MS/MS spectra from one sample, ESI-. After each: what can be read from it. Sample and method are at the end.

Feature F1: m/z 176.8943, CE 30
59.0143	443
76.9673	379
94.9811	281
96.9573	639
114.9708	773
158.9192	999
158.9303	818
Reads as inorganic or metal-containing ion. The spectrum may be mixed. It comes off at 6.9 min.

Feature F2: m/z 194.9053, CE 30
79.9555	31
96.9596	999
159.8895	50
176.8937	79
Reads as inorganic or metal-containing ion. The spectrum may be mixed. It comes off at 6.9 min.

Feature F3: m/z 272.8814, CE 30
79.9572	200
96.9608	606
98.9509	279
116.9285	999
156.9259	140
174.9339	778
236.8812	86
Reads as inorganic or metal-containing ion. It comes off at 6.9 min.

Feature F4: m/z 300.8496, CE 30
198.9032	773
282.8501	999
Reads as inorganic or metal-containing ion. This scan alone may not settle the call. It comes off at 6.9 min.

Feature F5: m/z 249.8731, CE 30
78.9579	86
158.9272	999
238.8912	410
Reads as inorganic or metal-containing ion. This scan alone may not settle the call. The spectrum may be mixed. It comes off at 6.9 min.

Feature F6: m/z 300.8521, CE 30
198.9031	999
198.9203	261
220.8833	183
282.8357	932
Reads as inorganic or metal-containing ion. This scan alone may not settle the call. It comes off at 6.9 min.

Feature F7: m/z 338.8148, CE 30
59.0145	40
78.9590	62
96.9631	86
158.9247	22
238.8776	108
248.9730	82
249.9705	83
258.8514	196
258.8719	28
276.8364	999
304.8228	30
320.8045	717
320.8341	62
Reads as inorganic or metal-containing ion. It comes off at 6.9 min.

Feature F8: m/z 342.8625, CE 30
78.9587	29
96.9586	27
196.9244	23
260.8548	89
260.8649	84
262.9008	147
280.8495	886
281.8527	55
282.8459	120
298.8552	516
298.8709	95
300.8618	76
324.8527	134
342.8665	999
Reads as inorganic or metal-containing ion. It comes off at 6.9 min.

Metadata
Acquired on: ABI Sciex 6600 TripleTOF
Run type: pooled QC
Method: HILIC, negative mode
Run details: sample source: holobiont; material: Holobiont; chromatography: HILIC; ACQUITY UPLC BEH Amide (100 x 2.1mm,1.7um)
Project: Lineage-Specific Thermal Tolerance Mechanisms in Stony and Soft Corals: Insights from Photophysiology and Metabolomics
